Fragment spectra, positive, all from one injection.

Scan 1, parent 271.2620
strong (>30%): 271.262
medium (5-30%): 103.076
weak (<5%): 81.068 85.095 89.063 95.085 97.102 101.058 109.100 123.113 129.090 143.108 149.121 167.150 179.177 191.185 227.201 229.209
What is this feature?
Likely formula C17H34O2 ([M+H]+, ion C17H35O2+). Eluted at 7.8 min.

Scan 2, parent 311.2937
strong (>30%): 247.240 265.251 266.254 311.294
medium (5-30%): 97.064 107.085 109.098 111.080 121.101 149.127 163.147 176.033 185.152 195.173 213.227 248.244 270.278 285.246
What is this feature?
Likely formula C20H38O2 ([M+H]+, ion C20H39O2+). Eluted at 7.7 min.
Assigned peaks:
  m/z 311.294 precursor
  m/z 265.251 C18H33O+ loss of C2H6O
  m/z 247.240 C18H31+ loss of C2H8O2
  m/z 195.173 C13H23O+ loss of C7H16O
  m/z 185.152 C11H21O2+ loss of C9H18
  m/z 163.147 C12H19+ loss of C8H20O2
  m/z 121.101 C9H13+ loss of C11H26O2
  m/z 111.080 C7H11O+
  m/z 107.085 C8H11+
  m/z 97.064 C6H9O+

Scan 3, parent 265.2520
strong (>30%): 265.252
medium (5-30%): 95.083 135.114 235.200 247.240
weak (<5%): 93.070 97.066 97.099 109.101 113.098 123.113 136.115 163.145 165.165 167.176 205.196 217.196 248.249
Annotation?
The ion is C18H33O+. Eluted at 7.8 min.

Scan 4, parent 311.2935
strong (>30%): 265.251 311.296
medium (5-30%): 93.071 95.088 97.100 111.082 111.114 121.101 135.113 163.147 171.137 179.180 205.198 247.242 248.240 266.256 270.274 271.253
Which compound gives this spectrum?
Likely formula C20H38O2 ([M+H]+, ion C20H39O2+). Likely class: Fatty Acyls. Eluted at 7.7 min.
Assigned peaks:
  m/z 311.296 precursor
  m/z 265.251 C18H33O+ loss of C2H6O
  m/z 247.242 C18H31+ loss of C2H8O2
  m/z 179.180 C13H23+ loss of C7H16O2
  m/z 171.137 C10H19O2+ loss of C10H20
  m/z 163.147 C12H19+ loss of C8H20O2
  m/z 121.101 C9H13+ loss of C11H26O2
  m/z 97.100 C7H13+
  m/z 93.071 C7H9+

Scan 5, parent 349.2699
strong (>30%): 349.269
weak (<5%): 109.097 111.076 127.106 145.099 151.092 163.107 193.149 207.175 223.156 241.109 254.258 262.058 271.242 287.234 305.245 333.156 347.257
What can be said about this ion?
Low-mass fragments fit 163.107 C6H15N2O3+. Eluted at 7.8 min.

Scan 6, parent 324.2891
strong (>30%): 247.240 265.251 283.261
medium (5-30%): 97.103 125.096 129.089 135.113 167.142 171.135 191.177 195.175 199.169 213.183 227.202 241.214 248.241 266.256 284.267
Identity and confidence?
Best ion formula, uncertain: C20H38NO2+. Eluted at 7.8 min.
Assigned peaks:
  m/z 283.261 C18H35O2+ loss of C2H3N
  m/z 265.251 C18H33O+ loss of C2H5NO
  m/z 247.240 C18H31+ loss of C2H7NO2
  m/z 241.214 C15H29O2+ loss of C5H9N
  m/z 199.169 C12H23O2+ loss of C8H15N
  m/z 195.175 C13H23O+ loss of C7H15NO
  m/z 167.142 C11H19O+ loss of C9H19NO
  m/z 125.096 C8H13O+ loss of C12H25NO

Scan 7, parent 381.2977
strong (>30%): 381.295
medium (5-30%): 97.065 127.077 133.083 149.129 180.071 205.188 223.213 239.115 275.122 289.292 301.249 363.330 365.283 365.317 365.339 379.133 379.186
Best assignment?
The ion is C21H42NaO4+. This ion alone may not settle the call. Eluted at 7.9 min.

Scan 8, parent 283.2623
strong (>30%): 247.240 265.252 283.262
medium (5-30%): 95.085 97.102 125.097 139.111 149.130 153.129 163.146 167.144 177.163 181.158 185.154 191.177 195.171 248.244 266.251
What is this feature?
Likely formula C18H34O2 ([M+H]+, ion C18H35O2+). Likely class: Fatty Acyls. Eluted at 7.7 min.
Assigned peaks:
  m/z 283.262 precursor
  m/z 265.252 C18H33O+ loss of H2O
  m/z 247.240 C18H31+ loss of 2 H2O
  m/z 185.154 C11H21O2+ loss of C7H14
  m/z 181.158 C12H21O+ loss of C6H14O
  m/z 139.111 C9H15O+ loss of C9H20O
  m/z 125.097 C8H13O+ loss of C10H22O
  m/z 97.102 C7H13+ loss of C11H22O2
  m/z 95.085 C7H11+ loss of C11H24O2

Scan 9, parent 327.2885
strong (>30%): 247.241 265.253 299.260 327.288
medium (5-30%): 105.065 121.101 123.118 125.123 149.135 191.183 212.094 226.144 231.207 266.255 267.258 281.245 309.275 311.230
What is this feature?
Likely formula C20H38O3 ([M+H]+, ion C20H39O3+). Eluted at 7.8 min.
Assigned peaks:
  m/z 327.288 precursor
  m/z 299.260 C18H35O3+ loss of C2H4
  m/z 265.253 C18H33O+ loss of C2H6O2
  m/z 247.241 C18H31+ loss of C2H8O3
  m/z 121.101 C9H13+

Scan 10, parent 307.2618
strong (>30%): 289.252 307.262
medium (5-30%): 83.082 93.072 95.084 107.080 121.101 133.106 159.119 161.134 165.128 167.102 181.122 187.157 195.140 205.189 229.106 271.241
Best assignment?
Likely formula C20H34O2 ([M+H]+, ion C20H35O2+). Eluted at 7.7 min.

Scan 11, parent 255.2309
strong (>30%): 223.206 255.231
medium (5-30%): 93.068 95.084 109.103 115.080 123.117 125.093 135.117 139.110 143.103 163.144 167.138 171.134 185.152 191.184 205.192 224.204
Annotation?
The ion is C16H31O2+. This scan alone may not settle the call. Eluted at 7.8 min.

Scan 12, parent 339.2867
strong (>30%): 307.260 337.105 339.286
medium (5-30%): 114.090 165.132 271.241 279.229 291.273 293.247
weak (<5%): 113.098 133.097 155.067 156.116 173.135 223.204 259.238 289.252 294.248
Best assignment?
Best ion formula, uncertain: C21H39O3+. This scan alone may not settle the call. Eluted at 7.8 min.

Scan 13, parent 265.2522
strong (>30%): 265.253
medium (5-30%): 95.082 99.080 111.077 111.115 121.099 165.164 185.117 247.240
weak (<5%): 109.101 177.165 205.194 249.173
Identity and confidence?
Likely formula C18H32O ([M+H]+, ion C18H33O+). Eluted at 7.8 min.
Assigned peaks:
  m/z 265.253 precursor
  m/z 247.240 C18H31+ loss of H2O
  m/z 205.194 C15H25+ loss of C3H8O
  m/z 177.165 C13H21+ loss of C5H12O
  m/z 165.164 C12H21+ loss of C6H12O
  m/z 109.101 C8H13+ loss of C10H20O
  m/z 99.080 C6H11O+ loss of C12H22

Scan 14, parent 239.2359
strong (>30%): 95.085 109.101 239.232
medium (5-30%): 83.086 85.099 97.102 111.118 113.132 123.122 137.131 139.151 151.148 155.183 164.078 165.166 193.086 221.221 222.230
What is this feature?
Low-mass fragments fit 151.148 C11H19+, 113.132 C8H17+, 109.101 C8H13+, 97.102 C7H13+, 95.085 C7H11+, 83.086 C6H11+. Tentative formulas, best first: C16H31O+, score 0.46. Eluted at 7.7 min.

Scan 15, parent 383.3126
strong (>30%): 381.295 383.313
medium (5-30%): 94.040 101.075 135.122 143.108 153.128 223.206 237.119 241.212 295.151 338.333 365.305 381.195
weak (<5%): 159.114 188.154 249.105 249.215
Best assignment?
Best ion formula, uncertain: C23H43O4+. This scan alone may not settle the call. Much of the strong signal is not assigned to this ion. Eluted at 7.8 min.

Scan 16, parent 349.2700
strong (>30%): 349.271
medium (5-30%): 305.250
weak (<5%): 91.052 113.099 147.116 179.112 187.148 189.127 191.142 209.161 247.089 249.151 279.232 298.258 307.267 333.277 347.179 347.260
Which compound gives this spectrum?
Best ion formula, uncertain: C20H38NaO3+. This ion alone may not settle the call. Eluted at 7.7 min.

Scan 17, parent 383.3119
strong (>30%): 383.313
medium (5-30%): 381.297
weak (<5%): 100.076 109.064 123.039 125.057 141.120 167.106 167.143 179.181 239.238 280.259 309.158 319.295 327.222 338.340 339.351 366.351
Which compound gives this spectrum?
Best ion formula, uncertain: C23H43O4+. This scan alone may not settle the call. Eluted at 7.8 min.

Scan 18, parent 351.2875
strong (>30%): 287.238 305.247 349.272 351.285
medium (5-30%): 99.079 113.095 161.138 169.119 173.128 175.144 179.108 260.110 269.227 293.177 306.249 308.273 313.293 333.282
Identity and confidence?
Neutral losses: C2H6O to 305.247. Tentative formulas, best first: C22H39O3+, score 0.60. If C22H39O3+: assigned ions: 305.247 C20H33O2+, 287.238 C20H31O+, 269.227 C20H29+, 179.108 C11H15O2+, 113.095 C7H13O+. Eluted at 7.7 min.

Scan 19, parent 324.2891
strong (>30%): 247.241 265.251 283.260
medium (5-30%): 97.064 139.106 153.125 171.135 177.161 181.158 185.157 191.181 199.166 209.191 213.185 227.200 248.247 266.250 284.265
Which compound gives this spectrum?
Best ion formula, uncertain: C20H38NO2+. Eluted at 7.8 min.
Assigned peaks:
  m/z 283.260 C18H35O2+ loss of C2H3N
  m/z 265.251 C18H33O+ loss of C2H5NO
  m/z 247.241 C18H31+ loss of C2H7NO2
  m/z 227.200 C14H27O2+ loss of C6H11N
  m/z 213.185 C13H25O2+ loss of C7H13N
  m/z 209.191 C14H25O+ loss of C6H13NO
  m/z 181.158 C12H21O+ loss of C8H17NO
  m/z 97.064 C6H9O+

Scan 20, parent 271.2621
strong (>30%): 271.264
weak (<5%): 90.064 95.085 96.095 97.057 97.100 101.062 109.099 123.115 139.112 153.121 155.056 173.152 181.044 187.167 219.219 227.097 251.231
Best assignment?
Best ion formula, uncertain: C17H35O2+. Eluted at 7.8 min.

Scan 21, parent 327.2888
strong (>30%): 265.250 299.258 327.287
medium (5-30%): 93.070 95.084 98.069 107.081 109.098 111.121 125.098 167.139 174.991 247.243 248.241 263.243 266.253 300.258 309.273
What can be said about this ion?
Likely formula C20H38O3 ([M+H]+, ion C20H39O3+). Eluted at 7.8 min.
Assigned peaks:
  m/z 327.287 precursor
  m/z 299.258 C18H35O3+ loss of C2H4
  m/z 265.250 C18H33O+ loss of C2H6O2
  m/z 247.243 C18H31+ loss of C2H8O3
  m/z 93.070 C7H9+

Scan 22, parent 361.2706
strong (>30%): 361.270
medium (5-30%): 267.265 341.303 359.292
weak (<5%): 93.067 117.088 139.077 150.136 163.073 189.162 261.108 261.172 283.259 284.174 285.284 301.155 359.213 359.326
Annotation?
Best ion formula, uncertain: C21H38NaO3+. This ion alone may not settle the call. Eluted at 7.9 min.

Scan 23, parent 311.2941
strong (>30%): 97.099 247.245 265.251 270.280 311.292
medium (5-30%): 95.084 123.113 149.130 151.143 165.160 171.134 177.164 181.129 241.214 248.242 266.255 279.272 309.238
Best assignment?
Likely formula C20H38O2 ([M+H]+, ion C20H39O2+). Much of the strong signal is not assigned to this ion. Eluted at 7.6 min.

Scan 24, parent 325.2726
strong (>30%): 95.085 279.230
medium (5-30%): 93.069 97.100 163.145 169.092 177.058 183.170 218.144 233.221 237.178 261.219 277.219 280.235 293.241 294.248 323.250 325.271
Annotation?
Best ion formula, uncertain: C20H37O3+. Likely class: Fatty Acyls. Eluted at 7.6 min.
Assigned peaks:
  m/z 325.271 precursor
  m/z 279.230 C18H31O2+ loss of C2H6O
  m/z 261.219 C18H29O+ loss of C2H8O2
  m/z 97.100 C7H13+
  m/z 95.085 C7H11+
  m/z 93.069 C7H9+

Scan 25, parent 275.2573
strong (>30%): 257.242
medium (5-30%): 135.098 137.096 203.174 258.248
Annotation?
Best ion formula, uncertain: C16H35O3+. This scan alone may not settle the call. Much of the strong signal is not assigned to this ion. Eluted at 7.7 min.

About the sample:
Species: Homo sapiens
Mass spectrometer: maXis
Preparation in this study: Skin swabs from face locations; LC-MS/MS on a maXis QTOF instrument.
Treatment: Colgate facial cleanser
Time: day 1, 0 hours after first use
Material: facial skin swab
Project: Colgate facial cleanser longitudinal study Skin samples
